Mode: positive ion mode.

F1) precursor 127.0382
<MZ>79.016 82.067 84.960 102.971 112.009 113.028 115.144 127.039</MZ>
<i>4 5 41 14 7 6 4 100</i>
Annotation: Ion formula probably C6H7O3+. A better scan would help confirm this. Retention 0.6 min.

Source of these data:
Species: Homo sapiens
Acquired on: impact
Material: feces
Clinical group: healthy
Method: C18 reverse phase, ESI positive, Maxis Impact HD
Time: day 24
Extract: ethanol-water (9:1)
Dataset: Malawi Legume Study
Keywords: Stool, metabolomics
Accession: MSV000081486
